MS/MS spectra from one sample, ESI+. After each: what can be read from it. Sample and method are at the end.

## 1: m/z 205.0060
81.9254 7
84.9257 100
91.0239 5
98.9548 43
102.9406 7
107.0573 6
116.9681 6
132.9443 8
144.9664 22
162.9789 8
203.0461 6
Reads as inorganic or metal-containing ion. Estimated probability 0.80. Eluted at 1.4 min.

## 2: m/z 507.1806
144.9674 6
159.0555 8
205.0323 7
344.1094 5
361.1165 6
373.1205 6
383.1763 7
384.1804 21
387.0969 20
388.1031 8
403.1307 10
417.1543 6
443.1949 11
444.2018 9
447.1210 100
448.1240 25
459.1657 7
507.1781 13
Candidate ion formulas, none certain: C24H31N2O8S+ (score 0.20, explains 78%). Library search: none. Eluted at 4.2 min.

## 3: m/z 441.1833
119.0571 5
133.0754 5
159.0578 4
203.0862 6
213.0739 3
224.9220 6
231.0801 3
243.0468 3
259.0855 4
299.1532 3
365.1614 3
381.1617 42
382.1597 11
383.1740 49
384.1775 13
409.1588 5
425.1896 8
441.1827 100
Losses from the precursor: C2H4O2 to 381.1617. Fragments with one fitting formula: 133.0754 C8H9N2+. No confident formula. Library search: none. Eluted at 4.6 min.

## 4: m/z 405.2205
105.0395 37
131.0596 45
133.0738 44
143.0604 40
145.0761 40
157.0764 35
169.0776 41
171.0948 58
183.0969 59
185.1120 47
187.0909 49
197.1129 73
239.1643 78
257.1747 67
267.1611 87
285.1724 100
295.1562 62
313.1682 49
Fragments with one fitting formula: 157.0764 C10H9N2+, 145.0761 C9H9N2+, 143.0604 C9H7N2+. No confident formula. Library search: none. Eluted at 5.1 min.

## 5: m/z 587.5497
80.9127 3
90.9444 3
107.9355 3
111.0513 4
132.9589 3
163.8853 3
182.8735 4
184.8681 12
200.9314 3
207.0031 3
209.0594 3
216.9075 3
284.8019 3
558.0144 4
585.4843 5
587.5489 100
Reads as inorganic or metal-containing ion. Estimated probability 0.65. Eluted at 9.0 min.

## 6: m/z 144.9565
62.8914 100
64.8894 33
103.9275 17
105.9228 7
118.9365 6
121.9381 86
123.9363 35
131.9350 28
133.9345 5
Reads as inorganic or metal-containing ion. Estimated probability 0.80. Eluted at 11.2 min.

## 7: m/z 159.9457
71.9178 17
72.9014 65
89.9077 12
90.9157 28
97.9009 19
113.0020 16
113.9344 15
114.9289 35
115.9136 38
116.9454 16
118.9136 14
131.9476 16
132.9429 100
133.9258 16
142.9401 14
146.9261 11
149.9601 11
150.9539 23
Reads as inorganic or metal-containing ion. Estimated probability 0.80. Eluted at 12.5 min.

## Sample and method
Acquired on: maXis
Sample: run type: standard; extract: dichloromethane-methanol (1:1); method: C18 reverse phase, ESI positive, maXis
Project: Sarcophyton coral samples from Palau
